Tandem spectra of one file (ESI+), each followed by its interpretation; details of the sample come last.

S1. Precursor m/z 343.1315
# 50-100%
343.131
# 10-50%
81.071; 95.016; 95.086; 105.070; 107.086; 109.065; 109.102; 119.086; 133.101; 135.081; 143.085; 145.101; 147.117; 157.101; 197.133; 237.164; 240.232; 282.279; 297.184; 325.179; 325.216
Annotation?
Fragments with one fitting formula: 147.117 C11H15+, 135.081 C9H11O+, 133.101 C10H13+, 119.086 C9H11+, 109.102 C8H13+, 109.065 C7H9O+, 107.086 C8H11+, 105.070 C8H9+, 95.086 C7H11+, 81.071 C6H9+. It comes off at 601 s.

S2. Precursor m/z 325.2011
# 50-100%
209.117 [C12H17O3+]; 237.112 [C13H17O4+ (C5H12O lost)]
# 10-50%
269.138
# 0-10%
111.044 [C6H7O2+]; 115.039; 153.055 [C8H9O3+]; 181.050 [C9H9O4+]; 181.122; 191.107 [C12H15O2+]; 219.102; 251.127; 293.175; 325.203 [C18H29O5+ precursor]
What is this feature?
Ion C18H29O5+, likely [M+H]+ of C18H28O5; structure open. Estimated probability 0.84. It comes off at 604 s.

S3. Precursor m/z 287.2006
# 50-100%
213.128 [C15H17O+ (C4H10O lost)]; 259.133; 287.201 [C19H27O2+ precursor]
# 10-50%
85.065 [C5H9O+]; 95.086 [C7H11+]; 107.086 [C8H11+]; 119.086 [C9H11+]; 121.102 [C9H13+]; 157.102; 159.118 [C12H15+]; 165.091 [C10H13O2+]; 169.102 [C13H13+]; 171.081 [C12H11O+]; 171.117 [C13H15+]; 175.016; 185.133 [C14H17+]; 209.132 [C16H17+ (C3H10O2 lost)]; 227.143 [C16H19O+ (C3H8O lost)]; 241.159 [C17H21O+ (C2H6O lost)]; 251.180 [C19H23+ (2 H2O lost)]; 269.157; 269.190 [C19H25O+ (H2O lost)]
Best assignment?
Ion formula C19H27O2+; adduct and structure open. Estimated probability 0.99. It comes off at 613 s.

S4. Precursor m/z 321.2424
# 50-100%
107.086 [C8H11+]; 109.102 [C8H13+]; 149.133 [C11H17+]; 285.221; 303.232
# 10-50%
81.071 [C6H9+]; 93.070 [C7H9+]; 95.086 [C7H11+]; 119.086 [C9H11+]; 121.101 [C9H13+]; 123.117 [C9H15+]; 133.102 [C10H13+]; 135.117 [C10H15+]; 145.101; 147.117 [C11H15+]; 159.117 [C12H15+]; 187.149 [C14H19+]; 201.164 [C15H21+]; 229.086; 257.227 [C19H29+ (CH2O2 + H2O lost)]; 275.238 [C19H31O+ (CH2O2 lost)]; 321.242 [C20H33O3+ precursor]
Identity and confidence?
Ion C20H33O3+, likely [M+H]+ of C20H32O3; structure open. Likely class: Prenol lipids. Estimated probability 0.83. It comes off at 613 s.

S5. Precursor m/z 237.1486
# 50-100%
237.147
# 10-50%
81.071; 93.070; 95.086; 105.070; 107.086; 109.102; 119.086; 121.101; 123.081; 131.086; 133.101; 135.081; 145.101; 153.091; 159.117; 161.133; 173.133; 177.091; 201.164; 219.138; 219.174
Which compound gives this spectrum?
Losses from the precursor: H2O to 219.138, CH2O2 + H2O to 173.133. Fragments with one fitting formula: 173.133 C13H17+, 159.117 C12H15+, 135.081 C9H11O+, 133.101 C10H13+, 131.086 C10H11+, 123.081 C8H11O+, 121.101 C9H13+, 119.086 C9H11+, 109.102 C8H13+, 107.086 C8H11+, 105.070 C8H9+, 95.086 C7H11+, 93.070 C7H9+, 81.071 C6H9+. It comes off at 597 s.

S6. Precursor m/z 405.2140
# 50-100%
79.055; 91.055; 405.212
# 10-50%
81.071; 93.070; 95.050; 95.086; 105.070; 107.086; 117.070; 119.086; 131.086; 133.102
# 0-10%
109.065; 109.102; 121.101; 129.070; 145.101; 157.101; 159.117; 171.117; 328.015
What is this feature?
Fragments with one fitting formula: 171.117 C13H15+, 159.117 C12H15+, 133.102 C10H13+, 131.086 C10H11+, 129.070 C10H9+, 121.101 C9H13+, 119.086 C9H11+, 117.070 C9H9+, 109.102 C8H13+, 109.065 C7H9O+, 107.086 C8H11+, 105.070 C8H9+, 95.086 C7H11+, 95.050 C6H7O+, 93.070 C7H9+, 91.055 C7H7+, 81.071 C6H9+, 79.055 C6H7+. Often a marker: 91.055 (benzyl or tropylium); isomers are possible. It comes off at 607 s.

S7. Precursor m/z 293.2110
# 50-100%
175.148 [C13H19+]; 248.201; 275.200; 293.211 [C18H29O3+ precursor]
# 10-50%
93.070 [C7H9+]; 95.086 [C7H11+]; 101.060 [C5H9O2+]; 107.086 [C8H11+]; 109.102 [C8H13+]; 119.086 [C9H11+]; 121.102 [C9H13+]; 123.081 [C8H11O+]; 133.101 [C10H13+]; 135.117 [C10H15+]; 147.117 [C11H15+]; 159.117 [C12H15+]; 173.133 [C13H17+]; 191.143 [C13H19O+]; 193.159 [C13H21O+]; 217.160 [C15H21O+ (C3H8O2 lost)]; 219.139 [C14H19O2+ (C4H10O lost)]; 257.191 [C18H25O+ (2 H2O lost)]
What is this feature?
Ion formula C18H29O3+; adduct and structure open. Estimated probability 1.00. It comes off at 598 s.

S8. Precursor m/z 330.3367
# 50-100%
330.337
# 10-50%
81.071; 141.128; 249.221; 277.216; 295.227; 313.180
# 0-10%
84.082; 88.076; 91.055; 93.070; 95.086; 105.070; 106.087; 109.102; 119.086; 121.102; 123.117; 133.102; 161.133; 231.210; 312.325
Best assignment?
Tentative composition C20H44NO2+. This scan alone may not settle the call. It comes off at 611 s.

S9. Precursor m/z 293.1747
# 50-100%
237.112 [C13H17O4+ (C4H8 lost)]
# 10-50%
81.071 [C6H9+]; 93.070 [C7H9+]; 95.086 [C7H11+]; 105.070 [C8H9+]; 107.086 [C8H11+]; 109.065 [C7H9O+]; 109.102 [C8H13+]; 111.045 [C6H7O2+]; 121.101 [C9H13+]; 133.101 [C10H13+]; 135.081 [C9H11O+]; 149.097 [C10H13O+]; 159.117 [C12H15+]; 173.133 [C13H17+]; 181.050 [C9H9O4+]; 187.112 [C13H15O+]; 191.106 [C12H15O2+]; 209.117; 233.154 [C15H21O2+ (C2H4O2 lost)]; 275.201; 293.174 [C17H25O4+ precursor]
Which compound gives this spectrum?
Ion C17H25O4+, likely [M+H]+ of C17H24O4; structure open. Estimated probability 0.84. It comes off at 603 s.

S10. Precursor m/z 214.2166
# 50-100%
85.102 [C6H13+]; 214.217 [C13H28NO+ precursor]
# 10-50%
100.112 [C6H14N+]; 102.001; 131.930; 149.941
# 0-10%
81.070 [C6H9+]; 90.904; 95.086 [C7H11+]; 137.020
Best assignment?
Ion C13H28NO+, likely [M+H]+ of C13H27NO; structure open. Estimated probability 0.90. It comes off at 608 s.

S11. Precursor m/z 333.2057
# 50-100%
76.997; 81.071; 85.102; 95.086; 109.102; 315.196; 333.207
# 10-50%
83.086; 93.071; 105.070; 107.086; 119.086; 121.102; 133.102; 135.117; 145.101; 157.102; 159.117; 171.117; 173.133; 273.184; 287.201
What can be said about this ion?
Losses from the precursor: H2O to 315.196, CH2O2 to 287.201. Fragments with one fitting formula: 173.133 C13H17+, 171.117 C13H15+, 135.117 C10H15+, 133.102 C10H13+, 121.102 C9H13+, 119.086 C9H11+, 109.102 C8H13+, 107.086 C8H11+, 105.070 C8H9+, 95.086 C7H11+, 93.071 C7H9+, 85.102 C6H13+, 83.086 C6H11+, 81.071 C6H9+. It comes off at 605 s.

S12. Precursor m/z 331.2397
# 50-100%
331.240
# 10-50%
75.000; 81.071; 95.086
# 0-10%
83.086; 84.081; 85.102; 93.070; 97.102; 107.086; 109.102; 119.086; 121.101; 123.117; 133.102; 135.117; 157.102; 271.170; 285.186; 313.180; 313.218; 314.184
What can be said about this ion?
Fragments with one fitting formula: 135.117 C10H15+, 133.102 C10H13+, 123.117 C9H15+, 121.101 C9H13+, 119.086 C9H11+, 109.102 C8H13+, 107.086 C8H11+, 97.102 C7H13+, 95.086 C7H11+, 93.070 C7H9+, 85.102 C6H13+, 84.081 C5H10N+, 83.086 C6H11+, 81.071 C6H9+. Often a marker: 84.081 (lysine or pipecolate immonium); isomers are possible. It comes off at 605 s.

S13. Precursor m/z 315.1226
# 50-100%
149.060 [C9H9O2+]
# 10-50%
81.070 [C6H9+]; 95.086 [C7H11+]; 105.034 [C7H5O+]; 109.102 [C8H13+]; 111.044 [C6H7O2+]; 133.101 [C10H13+]; 145.101; 269.190; 297.184
# 0-10%
93.070 [C7H9+]; 105.070 [C8H9+]; 107.086 [C8H11+]; 119.086 [C9H11+]; 121.102 [C9H13+]; 129.055 [C6H9O3+]; 147.117 [C11H15+]; 157.102; 159.117 [C12H15+]; 171.117 [C13H15+]; 187.148; 215.144 [C15H19O+ (C3O4 lost)]
Which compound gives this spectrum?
[M+H]+ of C18H18O5; probably Diethylene glycol dibenzoate, O=C(OCCOCCOC(=O)c1ccccc1)c1ccccc1 or a near isomer. Estimated probability 0.76. It comes off at 595 s.
Candidates for C18H18O5 [M+H]+, with the chance of each: Diethylene glycol dibenzoate, O=C(OCCOCCOC(=O)c1ccccc1)c1ccccc1 (29%); something else (71%)

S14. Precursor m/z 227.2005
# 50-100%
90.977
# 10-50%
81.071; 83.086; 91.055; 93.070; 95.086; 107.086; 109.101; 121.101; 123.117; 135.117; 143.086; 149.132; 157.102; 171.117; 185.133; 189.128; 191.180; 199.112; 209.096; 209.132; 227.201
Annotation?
Tentative composition C14H27O2+. It comes off at 598 s.

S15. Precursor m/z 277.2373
# 50-100%
89.060
# 10-50%
81.071 [C6H9+]; 85.102 [C6H13+]; 95.086 [C7H11+]; 105.070 [C8H9+]; 107.086 [C8H11+]; 119.086 [C9H11+]; 133.086; 133.101 [C10H13+]; 147.044; 147.117 [C11H15+]; 151.096 [C6H15O4+]; 159.117; 165.055; 171.117; 189.074; 189.128; 203.107; 217.159; 221.117; 259.171; 259.204
Best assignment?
Ion C15H33O4+, likely [M+H]+ of C15H32O4; structure open. This scan alone may not settle the call. Estimated probability 0.93. It comes off at 601 s.
Candidates for C15H32O4 [M+H]+, with the chance of each: 2-[2-(2-nonoxyethoxy)ethoxy]ethanol, CCCCCCCCCOCCOCCOCCO (40%); something else (60%)

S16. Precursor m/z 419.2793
# 50-100%
419.282 [C25H39O5+ precursor]
# 10-50%
85.065 [C5H9O+]; 181.122 [C11H17O2+]; 209.117 [C12H17O3+]
# 0-10%
81.071 [C6H9+]; 83.050 [C5H7O+]; 93.071 [C7H9+]; 95.086 [C7H11+]; 107.086 [C8H11+]; 109.102 [C8H13+]; 119.086 [C9H11+]; 121.102 [C9H13+]; 131.086 [C10H11+]; 135.118 [C10H15+]; 137.097 [C9H13O+]; 145.102; 151.112 [C10H15O+]; 157.102; 159.118 [C12H15+]; 321.172; 383.223; 401.233
Identity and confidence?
[M+H]+ of C25H38O5; a weak lead is smenopyrone, CCc1oc(C(C)C(O)C(C)C2=C(C)C(=O)C(C)C(C(C)CC)O2)c(C)c(=O)c1C or something close to it. Estimated probability 0.55. It comes off at 603 s.
Candidates for C25H38O5 [M+H]+, with the chance of each: smenopyrone, CCc1oc(C(C)C(O)C(C)C2=C(C)C(=O)C(C)C(C(C)CC)O2)c(C)c(=O)c1C (17%); something else (83%)

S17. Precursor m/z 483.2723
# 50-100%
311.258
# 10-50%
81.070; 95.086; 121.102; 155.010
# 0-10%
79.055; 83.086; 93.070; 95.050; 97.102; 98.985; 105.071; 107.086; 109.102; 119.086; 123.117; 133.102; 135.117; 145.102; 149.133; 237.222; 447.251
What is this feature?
Ion formula C22H44O9P+; adduct and structure open. It comes off at 605 s.

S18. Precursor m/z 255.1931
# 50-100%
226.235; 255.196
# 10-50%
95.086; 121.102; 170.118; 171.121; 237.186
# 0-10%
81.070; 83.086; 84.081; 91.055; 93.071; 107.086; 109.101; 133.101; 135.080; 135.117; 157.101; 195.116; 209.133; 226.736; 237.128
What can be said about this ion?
Tentative composition C15H27O3+. It comes off at 600 s.

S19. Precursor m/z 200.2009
# 50-100%
200.201 [C12H26NO+ precursor]
# 10-50%
88.076 [C4H10NO+]; 102.092 [C5H12NO+ (C7H14 lost)]
# 0-10%
83.086 [C6H11+]; 85.102; 86.061; 95.086; 97.102; 100.076 [C5H10NO+]; 116.107 [C6H14NO+ (C6H12 lost)]; 130.123 [C7H16NO+ (C5H10 lost)]; 144.138
Best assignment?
[M+H]+ of C12H25NO; probably Dodecanamide, CCCCCCCCCCCC(N)=O or a near isomer. Likely class: Fatty Acyls. Estimated probability 0.82. It comes off at 605 s.
Candidates for C12H25NO [M+H]+, with the chance of each: Dodecanamide, CCCCCCCCCCCC(N)=O (82%); something else (18%)

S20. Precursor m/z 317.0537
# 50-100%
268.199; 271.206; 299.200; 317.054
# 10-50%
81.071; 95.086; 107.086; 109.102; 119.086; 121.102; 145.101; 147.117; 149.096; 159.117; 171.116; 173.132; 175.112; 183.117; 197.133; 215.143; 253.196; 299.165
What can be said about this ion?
Fragments with one fitting formula: 109.102 C8H13+, 107.086 C8H11+, 95.086 C7H11+. It comes off at 612 s.

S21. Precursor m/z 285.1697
# 50-100%
81.071 [C6H9+]; 95.086 [C7H11+]; 105.071 [C8H9+]; 107.086 [C8H11+]; 109.102 [C8H13+]; 119.086 [C9H11+]; 121.101 [C9H13+]; 133.101 [C10H13+]; 189.164 [C14H21+ (CH4O5 lost)]; 225.129
# 10-50%
83.086 [C6H11+]; 97.102 [C7H13+]; 135.117 [C10H15+]; 147.117 [C11H15+]; 157.101; 159.080; 183.118 [C14H15+]; 197.133; 217.159; 227.143; 235.170; 239.143
Which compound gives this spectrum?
Ion C15H25O5+, likely [M+H]+ of C15H24O5; structure open. Estimated probability 0.84. It comes off at 597 s.

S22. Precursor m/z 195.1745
# 50-100%
139.112 [C9H15O+ (C4H8 lost)]; 195.175 [C13H23O+ precursor]
# 10-50%
89.060; 95.050 [C6H7O+]; 109.959; 167.071
# 0-10%
81.071; 83.050 [C5H7O+]; 93.070 [C7H9+]; 107.086 [C8H11+ (C5H12O lost)]; 111.081 [C7H11O+ (C6H12 lost)]; 121.102 [C9H13+ (C4H10O lost)]; 123.081; 125.096 [C8H13O+ (C5H10 lost)]; 135.081; 135.117 [C10H15+ (C3H8O lost)]; 138.067; 149.060; 149.096; 153.103; 153.949; 167.084
Which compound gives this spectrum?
Ion C13H23O+, likely [M+H]+ of C13H22O; structure open. Estimated probability 0.82. It comes off at 612 s.

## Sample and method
Source given for the study: environmental samples
Instrument: Q Exactive
Preparation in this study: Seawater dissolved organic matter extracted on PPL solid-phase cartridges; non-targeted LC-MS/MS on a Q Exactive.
Extract: PPL solid-phase extraction
Setting: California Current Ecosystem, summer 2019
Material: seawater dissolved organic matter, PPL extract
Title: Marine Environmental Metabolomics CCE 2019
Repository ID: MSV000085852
